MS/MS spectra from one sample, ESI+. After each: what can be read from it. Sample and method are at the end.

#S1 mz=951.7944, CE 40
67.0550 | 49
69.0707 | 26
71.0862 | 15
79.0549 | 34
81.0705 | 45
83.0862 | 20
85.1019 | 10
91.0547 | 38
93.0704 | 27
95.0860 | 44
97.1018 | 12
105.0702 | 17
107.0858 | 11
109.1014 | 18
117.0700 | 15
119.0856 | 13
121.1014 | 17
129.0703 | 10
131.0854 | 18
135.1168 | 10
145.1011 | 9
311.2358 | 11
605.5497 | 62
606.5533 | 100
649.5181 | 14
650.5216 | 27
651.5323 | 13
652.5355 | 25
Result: Low-mass fragments fit 145.1011 C11H13+, 135.1168 C10H15+, 131.0854 C10H11+, 129.0703 C10H9+, 121.1014 C9H13+, 119.0856 C9H11+, 117.0700 C9H9+, 109.1014 C8H13+, 107.0858 C8H11+, 105.0702 C8H9+, 97.1018 C7H13+, 95.0860 C7H11+, 93.0704 C7H9+, 91.0547 C7H7+, 85.1019 C6H13+, 83.0862 C6H11+, 81.0705 C6H9+, 79.0549 C6H7+, 71.0862 C5H11+, 69.0707 C5H9+, 67.0550 C5H7+. Commonly read as 91.0547 (benzyl or tropylium), though other structures fit. The spectrum may be mixed. Observed at 975 s.

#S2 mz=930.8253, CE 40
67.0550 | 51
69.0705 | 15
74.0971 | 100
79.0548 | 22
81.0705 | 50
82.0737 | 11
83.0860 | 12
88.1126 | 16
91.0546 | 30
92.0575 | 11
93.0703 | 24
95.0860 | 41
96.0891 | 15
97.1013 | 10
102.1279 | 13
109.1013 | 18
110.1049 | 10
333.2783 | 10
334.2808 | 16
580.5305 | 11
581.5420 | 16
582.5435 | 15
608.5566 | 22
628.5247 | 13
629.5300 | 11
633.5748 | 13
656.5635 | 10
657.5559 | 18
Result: Low-mass fragments fit 109.1013 C8H13+, 102.1279 C6H16N+, 97.1013 C7H13+, 95.0860 C7H11+, 93.0703 C7H9+, 91.0546 C7H7+, 88.1126 C5H14N+, 83.0860 C6H11+, 81.0705 C6H9+, 79.0548 C6H7+, 74.0971 C4H12N+, 69.0705 C5H9+, 67.0550 C5H7+. Commonly read as 91.0546 (benzyl or tropylium), though other structures fit. The spectrum may be mixed. Observed at 976 s.

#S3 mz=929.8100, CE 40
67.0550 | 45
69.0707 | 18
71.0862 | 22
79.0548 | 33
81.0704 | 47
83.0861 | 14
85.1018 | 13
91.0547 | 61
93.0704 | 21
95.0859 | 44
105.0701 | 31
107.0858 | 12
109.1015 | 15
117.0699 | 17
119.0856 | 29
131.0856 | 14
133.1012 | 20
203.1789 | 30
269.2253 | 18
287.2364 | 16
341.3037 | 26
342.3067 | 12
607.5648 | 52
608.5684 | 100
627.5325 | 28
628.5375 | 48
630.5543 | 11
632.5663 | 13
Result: Low-mass fragments fit 133.1012 C10H13+, 131.0856 C10H11+, 119.0856 C9H11+, 117.0699 C9H9+, 109.1015 C8H13+, 107.0858 C8H11+, 105.0701 C8H9+, 95.0859 C7H11+, 93.0704 C7H9+, 91.0547 C7H7+, 85.1018 C6H13+, 83.0861 C6H11+, 81.0704 C6H9+, 79.0548 C6H7+, 71.0862 C5H11+, 69.0707 C5H9+, 67.0550 C5H7+. Commonly read as 91.0547 (benzyl or tropylium), though other structures fit. The spectrum may be mixed. Observed at 997 s.

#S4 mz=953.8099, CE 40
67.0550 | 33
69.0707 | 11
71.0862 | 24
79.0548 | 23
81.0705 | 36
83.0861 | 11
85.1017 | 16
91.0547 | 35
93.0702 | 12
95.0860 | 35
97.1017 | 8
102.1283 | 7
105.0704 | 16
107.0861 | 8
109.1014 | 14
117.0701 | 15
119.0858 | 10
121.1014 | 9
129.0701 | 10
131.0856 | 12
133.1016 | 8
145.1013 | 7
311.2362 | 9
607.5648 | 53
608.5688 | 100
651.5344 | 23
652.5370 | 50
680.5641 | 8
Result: Low-mass fragments fit 145.1013 C11H13+, 133.1016 C10H13+, 131.0856 C10H11+, 129.0701 C10H9+, 121.1014 C9H13+, 119.0858 C9H11+, 117.0701 C9H9+, 109.1014 C8H13+, 107.0861 C8H11+, 105.0704 C8H9+, 102.1283 C6H16N+, 97.1017 C7H13+, 95.0860 C7H11+, 93.0702 C7H9+, 91.0547 C7H7+, 85.1017 C6H13+, 83.0861 C6H11+, 81.0705 C6H9+, 79.0548 C6H7+, 71.0862 C5H11+, 69.0707 C5H9+, 67.0550 C5H7+. Commonly read as 91.0547 (benzyl or tropylium), though other structures fit. The spectrum may be mixed. Observed at 991 s.

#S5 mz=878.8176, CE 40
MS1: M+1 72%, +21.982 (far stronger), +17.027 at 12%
67.0550 | 59 <C5H7+>
68.0583 | 12
69.0706 | 44 <C5H9+>
70.0740 | 9
71.0863 | 16 <C5H11+>
79.0549 | 18 <C6H7+>
81.0705 | 60 <C6H9+>
82.0738 | 13
83.0861 | 29 <C6H11+>
84.0894 | 7
85.1017 | 9 <C6H13+>
93.0703 | 19 <C7H9+>
95.0860 | 59 <C7H11+>
96.0892 | 16
97.1016 | 17 <C7H13+>
107.0857 | 9 <C8H11+>
109.1014 | 26 <C8H13+>
121.1013 | 12 <C9H13+>
135.1169 | 7 <C10H15+>
576.5058 | 15
577.5138 | 41
578.5212 | 87
579.5251 | 100
580.5350 | 11 <C36H70NO4+>
581.5385 | 12
603.5348 | 15
604.5366 | 49
605.5406 | 68 <C38H71NO4+•>
Result: Tentative composition C55H108NO6+. A better scan would help confirm this. (p = 0.83). Observed at 976 s.

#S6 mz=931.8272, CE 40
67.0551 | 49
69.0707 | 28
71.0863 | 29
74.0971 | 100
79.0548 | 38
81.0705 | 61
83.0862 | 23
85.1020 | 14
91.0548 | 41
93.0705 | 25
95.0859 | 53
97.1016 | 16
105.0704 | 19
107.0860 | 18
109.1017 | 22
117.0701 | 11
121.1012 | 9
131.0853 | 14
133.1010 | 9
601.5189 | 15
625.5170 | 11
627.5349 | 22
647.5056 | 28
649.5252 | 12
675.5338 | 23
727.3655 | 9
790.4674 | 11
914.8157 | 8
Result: Low-mass fragments fit 133.1010 C10H13+, 131.0853 C10H11+, 121.1012 C9H13+, 117.0701 C9H9+, 109.1017 C8H13+, 107.0860 C8H11+, 105.0704 C8H9+, 97.1016 C7H13+, 95.0859 C7H11+, 93.0705 C7H9+, 91.0548 C7H7+, 85.1020 C6H13+, 83.0862 C6H11+, 81.0705 C6H9+, 79.0548 C6H7+, 74.0971 C4H12N+, 71.0863 C5H11+, 69.0707 C5H9+, 67.0551 C5H7+. Commonly read as 91.0548 (benzyl or tropylium), though other structures fit. The spectrum may be mixed. Observed at 977 s.

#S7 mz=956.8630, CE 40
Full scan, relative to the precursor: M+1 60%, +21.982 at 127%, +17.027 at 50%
67.0550 | 10 <C5H7+>
69.0705 | 5 <C5H9+>
74.0971 | 100
79.0549 | 5 <C6H7+>
81.0705 | 10 <C6H9+>
88.1126 | 7
91.0546 | 6 <C7H7+>
93.0703 | 6 <C7H9+>
95.0859 | 9 <C7H11+>
606.5458 | 4 <C38H72NO4+>
656.5630 | 5 <C42H74NO4+>
657.5595 | 5
Result: Tentative composition C61H114NO6+. Class: Glycerolipids. A better scan would help confirm this. (p = 0.84). Observed at 973 s.

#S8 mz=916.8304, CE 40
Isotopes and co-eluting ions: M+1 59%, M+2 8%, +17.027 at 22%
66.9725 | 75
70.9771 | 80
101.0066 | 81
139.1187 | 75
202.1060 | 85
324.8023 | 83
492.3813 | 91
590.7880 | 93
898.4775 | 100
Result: Tentative composition C58H110NO6+. A better scan would help confirm this. Some main peaks are unassigned, so the spectrum may be mixed. Observed at 968 s.

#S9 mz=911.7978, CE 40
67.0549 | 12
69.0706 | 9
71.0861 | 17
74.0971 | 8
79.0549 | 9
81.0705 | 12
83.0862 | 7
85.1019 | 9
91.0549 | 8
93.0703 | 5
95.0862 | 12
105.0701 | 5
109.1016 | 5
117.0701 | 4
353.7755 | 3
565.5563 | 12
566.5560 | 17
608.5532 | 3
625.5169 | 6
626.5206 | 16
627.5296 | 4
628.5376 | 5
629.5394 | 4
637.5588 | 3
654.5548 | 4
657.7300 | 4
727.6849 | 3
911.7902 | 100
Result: Tentative composition C57H106NaO6+. The spectrum may be mixed. Observed at 997 s.

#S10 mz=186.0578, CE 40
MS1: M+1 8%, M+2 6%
93.0577 | 12 <C6H7N+•>
106.0654 | 32 <C7H8N+ (loss of CH4O2S)>
115.9541 | 1
168.0473 | 9 <C8H10NOS+ (loss of H2O)>
186.0578 | 100 <C8H12NO2S+ (precursor)>
Result: Tentative composition C8H12NO2S+. This spectrum alone may not be enough to confirm it. (p = 0.59). Observed at 973 s.

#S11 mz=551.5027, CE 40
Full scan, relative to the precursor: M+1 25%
55.0551 | 9 <C4H7+>
57.0707 | 46 <C4H9+>
67.0550 | 19 <C5H7+>
69.0706 | 9 <C5H9+>
71.0862 | 27 <C5H11+>
79.0548 | 2 <C6H7+>
81.0704 | 22 <C6H9+>
83.0861 | 12 <C6H11+>
85.1017 | 15 <C6H13+>
95.0859 | 30 <C7H11+>
97.1015 | 7 <C7H13+>
109.1014 | 13 <C8H13+>
111.1169 | 2 <C8H15+>
123.1168 | 6 <C9H15+>
137.1322 | 2 <C10H17+>
239.2363 | 10 <C16H31O+>
551.5020 | 100 <C35H67O4+ (precursor)>
Result: Tentative composition C35H67O4+. Observed at 997 s.

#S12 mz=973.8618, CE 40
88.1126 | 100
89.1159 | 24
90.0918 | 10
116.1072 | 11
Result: Low-mass fragments fit 90.0918 C4H12NO+, 88.1126 C5H14N+. The spectrum may be mixed. Observed at 969 s.

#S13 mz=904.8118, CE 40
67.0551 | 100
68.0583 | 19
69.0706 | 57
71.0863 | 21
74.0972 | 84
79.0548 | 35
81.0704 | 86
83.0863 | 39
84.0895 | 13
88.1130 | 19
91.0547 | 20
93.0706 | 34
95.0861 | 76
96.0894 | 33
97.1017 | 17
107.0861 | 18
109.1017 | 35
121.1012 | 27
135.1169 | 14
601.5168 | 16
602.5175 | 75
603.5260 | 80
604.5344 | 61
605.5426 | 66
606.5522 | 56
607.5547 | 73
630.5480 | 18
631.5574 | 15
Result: Tentative composition C57H108NO6+. The selected precursor is its M+2 isotope peak. (p = 0.65) The spectrum may be mixed. Observed at 975 s.

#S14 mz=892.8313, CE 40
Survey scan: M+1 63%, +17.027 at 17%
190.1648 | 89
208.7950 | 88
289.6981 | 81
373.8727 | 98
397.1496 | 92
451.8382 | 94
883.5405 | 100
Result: Tentative composition C56H110NO6+. A better scan would help confirm this. Some main peaks are unassigned, so the spectrum may be mixed. Observed at 982 s.

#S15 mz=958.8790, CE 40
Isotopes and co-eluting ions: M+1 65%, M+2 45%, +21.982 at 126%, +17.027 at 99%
67.0550 | 18 <C5H7+>
68.0584 | 5
69.0707 | 14 <C5H9+>
71.0863 | 7 <C5H11+>
74.0971 | 100
79.0550 | 10 <C6H7+>
81.0705 | 20 <C6H9+>
82.0738 | 6
83.0861 | 8 <C6H11+>
85.1018 | 6 <C6H13+>
88.1127 | 36
91.0548 | 9 <C7H7+>
93.0705 | 8 <C7H9+>
95.0859 | 17 <C7H11+>
96.0893 | 5
102.1282 | 32
109.1014 | 8 <C8H13+>
119.0858 | 6 <C9H11+>
605.5427 | 5
606.5516 | 10 <C38H72NO4+>
607.5573 | 12
608.5596 | 11 <C38H74NO4+>
609.5605 | 9
655.5546 | 7
656.5598 | 9
657.5621 | 13
658.5746 | 10
659.5795 | 7
Result: Tentative composition C61H116NO6+. (p = 0.77). Observed at 990 s.

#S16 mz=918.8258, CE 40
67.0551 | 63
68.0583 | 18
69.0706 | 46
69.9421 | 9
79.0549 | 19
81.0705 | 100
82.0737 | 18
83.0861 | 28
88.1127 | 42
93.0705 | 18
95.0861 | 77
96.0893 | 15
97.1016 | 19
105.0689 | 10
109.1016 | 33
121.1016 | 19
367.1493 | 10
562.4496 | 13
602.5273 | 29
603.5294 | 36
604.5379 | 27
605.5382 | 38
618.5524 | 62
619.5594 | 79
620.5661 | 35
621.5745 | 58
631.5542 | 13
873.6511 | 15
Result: Low-mass fragments fit 121.1016 C9H13+, 109.1016 C8H13+, 97.1016 C7H13+, 95.0861 C7H11+, 93.0705 C7H9+, 88.1127 C5H14N+, 83.0861 C6H11+, 81.0705 C6H9+, 79.0549 C6H7+, 69.0706 C5H9+, 67.0551 C5H7+. The spectrum may be mixed. Observed at 986 s.

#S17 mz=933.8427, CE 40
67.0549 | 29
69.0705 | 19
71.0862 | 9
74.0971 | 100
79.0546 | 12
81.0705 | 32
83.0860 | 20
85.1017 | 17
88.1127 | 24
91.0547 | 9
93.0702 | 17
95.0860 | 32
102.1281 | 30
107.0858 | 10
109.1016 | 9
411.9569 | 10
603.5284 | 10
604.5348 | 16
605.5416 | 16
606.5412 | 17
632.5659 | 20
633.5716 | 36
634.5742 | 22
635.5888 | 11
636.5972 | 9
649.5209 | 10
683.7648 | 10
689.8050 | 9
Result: Low-mass fragments fit 109.1016 C8H13+, 107.0858 C8H11+, 102.1281 C6H16N+, 95.0860 C7H11+, 93.0702 C7H9+, 91.0547 C7H7+, 88.1127 C5H14N+, 85.1017 C6H13+, 83.0860 C6H11+, 81.0705 C6H9+, 79.0546 C6H7+, 74.0971 C4H12N+, 71.0862 C5H11+, 69.0705 C5H9+, 67.0549 C5H7+. The spectrum may be mixed. Observed at 993 s.

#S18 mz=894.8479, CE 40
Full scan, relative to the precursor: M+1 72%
67.0549 | 92 <C5H7+>
69.0707 | 73 <C5H9+>
81.0708 | 100 <C6H9+>
83.0861 | 76 <C6H11+>
95.0863 | 61 <C7H11+>
159.1159 | 69
564.4918 | 80
Result: Tentative composition C56H112NO6+. Observed at 998 s.

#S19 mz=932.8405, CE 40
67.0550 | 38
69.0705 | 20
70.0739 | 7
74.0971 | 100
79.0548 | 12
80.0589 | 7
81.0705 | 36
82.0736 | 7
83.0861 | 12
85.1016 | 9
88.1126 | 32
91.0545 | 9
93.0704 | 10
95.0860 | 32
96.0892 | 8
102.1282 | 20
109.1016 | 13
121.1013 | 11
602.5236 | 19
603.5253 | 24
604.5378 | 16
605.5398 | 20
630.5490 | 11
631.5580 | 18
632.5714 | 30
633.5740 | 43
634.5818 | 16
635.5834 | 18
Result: Low-mass fragments fit 121.1013 C9H13+, 109.1016 C8H13+, 102.1282 C6H16N+, 95.0860 C7H11+, 93.0704 C7H9+, 91.0545 C7H7+, 88.1126 C5H14N+, 85.1016 C6H13+, 83.0861 C6H11+, 81.0705 C6H9+, 79.0548 C6H7+, 74.0971 C4H12N+, 69.0705 C5H9+, 67.0550 C5H7+. The spectrum may be mixed. Observed at 992 s.

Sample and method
Organism: Mus musculus
Mass spectrometer: Thermo Q Exactive Plus Orbitrap
Study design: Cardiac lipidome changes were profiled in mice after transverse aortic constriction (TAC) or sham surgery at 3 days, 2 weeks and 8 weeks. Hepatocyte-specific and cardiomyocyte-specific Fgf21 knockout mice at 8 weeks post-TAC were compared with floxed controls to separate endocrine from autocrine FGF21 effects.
Treatment: sham surgery (control)
Method: positive ion mode, reversed phase C18
Genotype: Fgf21 floxed control (wild type)
Time: 2 weeks post-surgery
Material: heart
Study: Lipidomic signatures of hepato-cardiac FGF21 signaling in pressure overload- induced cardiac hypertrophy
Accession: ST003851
